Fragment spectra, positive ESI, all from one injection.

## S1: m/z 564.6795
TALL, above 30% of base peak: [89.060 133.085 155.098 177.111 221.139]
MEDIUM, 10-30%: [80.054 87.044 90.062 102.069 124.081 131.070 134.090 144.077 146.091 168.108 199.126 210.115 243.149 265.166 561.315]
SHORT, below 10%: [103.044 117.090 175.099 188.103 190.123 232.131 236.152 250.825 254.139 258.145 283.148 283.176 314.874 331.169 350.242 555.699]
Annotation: Small ions: 89.060 C4H9O2+, 87.044 C4H7O2+. Commonly read as 89.060 (polyethylene glycol unit), though other structures fit. Retention time: 238 s.

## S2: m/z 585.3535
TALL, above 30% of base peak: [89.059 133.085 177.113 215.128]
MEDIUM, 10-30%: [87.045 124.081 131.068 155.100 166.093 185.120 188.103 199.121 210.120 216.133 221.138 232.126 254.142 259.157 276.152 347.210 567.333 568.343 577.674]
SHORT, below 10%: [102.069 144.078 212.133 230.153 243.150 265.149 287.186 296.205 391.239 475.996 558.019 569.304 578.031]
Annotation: Small ions: 89.059 C4H9O2+, 87.045 C4H7O2+. Commonly read as 89.059 (polyethylene glycol unit), though other structures fit. Retention time: 239 s.

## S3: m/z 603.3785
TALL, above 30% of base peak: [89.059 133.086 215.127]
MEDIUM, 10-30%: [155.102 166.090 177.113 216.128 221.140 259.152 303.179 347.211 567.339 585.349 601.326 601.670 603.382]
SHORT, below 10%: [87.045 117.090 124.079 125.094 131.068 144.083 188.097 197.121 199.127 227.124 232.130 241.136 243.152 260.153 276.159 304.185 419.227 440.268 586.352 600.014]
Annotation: Small ions: 133.086 C6H13O3+, 89.059 C4H9O2+, 87.045 C4H7O2+. Commonly read as 133.086 (polyethylene glycol unit), 89.059 (polyethylene glycol unit), though other structures fit. Retention time: 239 s.

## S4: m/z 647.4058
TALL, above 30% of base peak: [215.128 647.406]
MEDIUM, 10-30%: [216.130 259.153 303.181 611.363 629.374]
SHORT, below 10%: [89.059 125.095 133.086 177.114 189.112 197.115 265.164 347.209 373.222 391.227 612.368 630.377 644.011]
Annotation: Small ions: 133.086 C6H13O3+, 89.059 C4H9O2+. Retention time: 240 s.

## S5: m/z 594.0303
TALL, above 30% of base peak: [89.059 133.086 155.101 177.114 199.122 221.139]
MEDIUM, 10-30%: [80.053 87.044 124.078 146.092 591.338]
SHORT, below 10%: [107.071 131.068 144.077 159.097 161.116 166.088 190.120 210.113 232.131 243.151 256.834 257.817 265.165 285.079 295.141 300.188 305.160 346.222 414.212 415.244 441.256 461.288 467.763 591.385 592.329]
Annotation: Small ions: 89.059 C4H9O2+, 87.044 C4H7O2+. Commonly read as 89.059 (polyethylene glycol unit), though other structures fit. Retention time: 241 s.

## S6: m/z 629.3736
TALL, above 30% of base peak: [89.059 [C4H9O2+] 133.086 [C6H13O3+] 177.111 215.128 [C11H19O4+]]
MEDIUM, 10-30%: [80.056 87.043 [C4H7O2+] 102.071 117.089 166.095 175.093 188.102 216.129 221.139 [C10H21O5+] 259.154 [C13H23O5+] 265.168 287.182 303.178 [C15H27O6+] 450.308 611.368 613.341 [C28H53O14+] 622.372 627.727 629.373 [precursor]]
SHORT, below 10%: [199.121 210.118 222.141 254.141 276.155 309.197 337.201 [C19H29O5+] 371.232 391.237 405.108 441.267 [C20H41O10+] 612.376 621.704]
Annotation: C29H57O14+; most likely C29H56O14 as [M+H]+. No structure assigned. This scan alone may not settle the call. Retention time: 242 s.
Chance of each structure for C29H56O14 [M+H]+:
0.31 C#CCOCCOCCOCCOCCOCCOCCOCCOCCOCCOCCOCCOCCOCCO
0.69 not listed

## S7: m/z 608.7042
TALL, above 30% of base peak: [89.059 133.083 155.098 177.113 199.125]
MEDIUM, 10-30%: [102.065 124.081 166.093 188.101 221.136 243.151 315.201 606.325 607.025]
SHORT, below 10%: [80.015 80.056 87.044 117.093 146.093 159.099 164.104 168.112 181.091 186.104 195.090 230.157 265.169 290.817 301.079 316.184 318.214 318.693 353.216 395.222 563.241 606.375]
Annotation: Small ions: 102.065 C3H8N3O+, 89.059 C4H9O2+, 87.044 C4H7O2+. Commonly read as 89.059 (polyethylene glycol unit), though other structures fit. Retention time: 242 s.

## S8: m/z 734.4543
TALL, above 30% of base peak: [215.126 [C11H19O4+] 734.451 [precursor]]
MEDIUM, 10-30%: [133.086 [C6H13O3+] 216.131 259.155 [C13H23O5+] 303.179 [C15H27O6+]]
SHORT, below 10%: [87.043 [C4H7O2+] 89.059 [C4H9O2+] 90.067 98.007 103.037 115.078 141.027 155.084 [C12H11+] 161.096 197.118 [C11H17O3+] 198.119 241.152 260.157 267.115 [C21H15+] 285.167 304.176 [C14H26NO6+] 347.205 [C17H31O7+] 375.200 391.251 393.239 461.260 481.208 505.293 551.323 699.420 700.413 [C32H62NO15+] 717.434 727.194 731.014 731.307]
Annotation: C33H68NO16+; most likely C33H64O16 as [M+NH4]+. No structure assigned. Retention time: 243 s.
Chance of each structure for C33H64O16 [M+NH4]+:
0.19 O=C(O)CCCCCCCC(=O)OCCOCCOCCOCCOCCOCCOCCOCCOCCOCCOCCOCCO (in silico)
0.81 not listed

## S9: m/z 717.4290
TALL, above 30% of base peak: [215.127 [C11H19O4+]]
MEDIUM, 10-30%: [89.060 [C4H9O2+] 133.086 [C6H13O3+] 216.127 259.152 [C13H23O5+] 699.413 [C33H63O15+] 717.423 [precursor]]
SHORT, below 10%: [81.067 115.079 140.079 146.094 155.100 165.092 175.097 208.140 215.099 221.134 227.130 242.151 293.036 303.176 304.186 329.199 332.189 347.206 [C17H31O7+] 369.144 383.954 390.229 433.254 454.227 529.240 538.174 607.173 711.392 715.376 715.912]
Annotation: C33H65O16+; most likely C33H64O16 as [M+H]+. No structure assigned. This scan alone may not settle the call. Retention time: 243 s.
Chance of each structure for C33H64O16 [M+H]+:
0.17 O=C(O)CCCCCCCC(=O)OCCOCCOCCOCCOCCOCCOCCOCCOCCOCCOCCOCCO (in silico)
0.83 not listed

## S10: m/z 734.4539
TALL, above 30% of base peak: [215.127 [C11H19O4+] 734.455 [precursor]]
MEDIUM, 10-30%: [133.085 [C6H13O3+] 259.152 [C13H23O5+] 303.183 [C18H25NO3+•] 717.426 [C33H65O16+]]
SHORT, below 10%: [89.059 [C4H9O2+] 125.094 160.107 177.115 179.109 197.120 216.130 219.119 221.135 285.165 [C22H21+] 299.043 304.178 329.150 347.210 369.162 452.099 515.325 618.389 699.417 [C33H63O15+] 701.419 707.699 718.440 731.321 732.909]
Annotation: C33H68NO16+; most likely C33H64O16 as [M+NH4]+. No structure assigned. Retention time: 244 s.

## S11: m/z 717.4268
TALL, above 30% of base peak: [133.085 [C6H13O3+] 215.127 [C11H19O4+] 259.151 699.412 [C33H63O15+]]
MEDIUM, 10-30%: [87.042 89.060 [C4H9O2+] 177.111 197.115 216.129 260.150 303.182 [C15H27O6+] 308.197 [C18H28O4+•] 435.261 481.765 523.306 717.436]
SHORT, below 10%: [80.054 107.068 115.072 134.088 186.083 229.146 283.177 285.166 347.205 [C17H31O7+] 350.230 381.145 391.131 391.232 [C19H35O8+] 470.261 476.144 599.294 599.375 [C32H55O10+] 620.296 640.999 678.191]
Annotation: C33H65O16+; most likely C33H64O16 as [M+H]+. No structure assigned. This scan alone may not settle the call. Retention time: 244 s.

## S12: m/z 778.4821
TALL, above 30% of base peak: [215.128 [C11H19O4+] 778.482 [precursor]]
MEDIUM, 10-30%: [89.061 [C4H9O2+] 133.082 241.142 [C13H21O4+] 259.156 [C16H21NO2+•] 303.178 [C15H27O6+]]
SHORT, below 10%: [90.064 97.100 [C7H13+] 124.086 167.072 167.107 [C10H15O2+] 177.113 178.093 180.083 187.099 199.135 205.128 259.127 296.236 [C21H30N+] 305.252 323.232 347.215 348.190 360.180 [C20H26NO5+] 429.268 [C19H41O10+] 520.327 535.955 556.171 581.224 595.334 603.500 698.387 718.423 [C32H64NO16+] 743.448 761.464]
Annotation: C35H72NO17+; most likely C35H68O17 as [M+NH4]+. No structure assigned. This scan alone may not settle the call. Retention time: 245 s.
Chance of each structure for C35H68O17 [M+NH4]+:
0.15 O=C(O)CCCCCCCC(=O)OCCOCCOCCOCCOCCOCCOCCOCCOCCOCCOCCOCCOCCO (in silico)
0.85 not listed

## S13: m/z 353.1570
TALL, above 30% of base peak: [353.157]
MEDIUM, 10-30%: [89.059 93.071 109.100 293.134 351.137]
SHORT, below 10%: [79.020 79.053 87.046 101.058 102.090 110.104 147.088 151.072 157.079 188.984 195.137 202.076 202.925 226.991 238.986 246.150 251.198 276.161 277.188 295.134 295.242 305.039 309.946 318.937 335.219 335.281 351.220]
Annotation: Ion formula probably C16H26NaO7+. Retention time: 245 s.

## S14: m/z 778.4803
TALL, above 30% of base peak: [215.128 [C11H19O4+] 778.479 [precursor]]
MEDIUM, 10-30%: [89.059 [C4H9O2+] 133.085 [C6H13O3+]]
SHORT, below 10%: [81.034 96.094 131.069 177.112 180.107 197.117 [C11H17O3+] 216.129 231.106 259.157 284.161 303.174 [C22H23O+] 345.186 [C24H25O2+] 347.209 356.215 375.883 391.236 393.139 [C16H25O11+] 402.821 435.263 437.274 480.297 538.649 562.043 607.010 658.371 661.413 [C34H61O12+] 711.242 743.456 744.456 761.459 762.415 774.959]
Annotation: Ion formula probably C35H72NO17+. Retention time: 246 s.
Chance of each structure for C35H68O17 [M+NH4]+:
0.29 C#CCOCCOCCOCCOCCOCCOCCOCCOCCOCCOCCOCCOCCOCCOCCOCCOCCO
0.71 not listed

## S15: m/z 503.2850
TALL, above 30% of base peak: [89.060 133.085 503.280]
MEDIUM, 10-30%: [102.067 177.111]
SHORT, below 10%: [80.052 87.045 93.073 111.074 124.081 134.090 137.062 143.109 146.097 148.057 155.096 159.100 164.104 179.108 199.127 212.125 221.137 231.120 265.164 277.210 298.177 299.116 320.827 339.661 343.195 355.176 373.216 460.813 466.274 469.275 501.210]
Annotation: Small ions: 146.097 C10H12N+, 89.060 C4H9O2+. Commonly read as 89.060 (polyethylene glycol unit), though other structures fit. Retention time: 246 s.

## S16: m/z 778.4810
TALL, above 30% of base peak: [215.128 [C11H19O4+] 778.484 [precursor]]
MEDIUM, 10-30%: [133.086 [C6H13O3+] 303.179 [C15H27O6+]]
SHORT, below 10%: [89.041 89.060 [C4H9O2+] 141.079 177.106 189.125 197.115 199.121 216.130 241.156 259.155 [C16H21NO2+•] 289.166 347.205 [C17H31O7+] 348.222 357.187 384.240 405.221 505.309 542.564 546.266 613.389 655.332 659.259 673.396 696.742 699.429 723.457 743.438 [C35H67O16+] 760.825 761.457 762.423 762.475 775.346]
Annotation: C35H72NO17+; most likely C35H68O17 as [M+NH4]+. No structure assigned. This scan alone may not settle the call. Retention time: 247 s.
Chance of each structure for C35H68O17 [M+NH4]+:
0.16 O=C(O)CCCCCCCC(=O)OCCOCCOCCOCCOCCOCCOCCOCCOCCOCCOCCOCCOCCO (in silico)
0.84 not listed

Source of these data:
Sample origin: Homo sapiens
Instrument: maXis
Study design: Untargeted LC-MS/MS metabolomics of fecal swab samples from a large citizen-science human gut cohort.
Material: feces
Extract: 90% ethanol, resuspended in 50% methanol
Clinical group: healthy
Title: AmericanGut3K dataset
Tags: Fecal
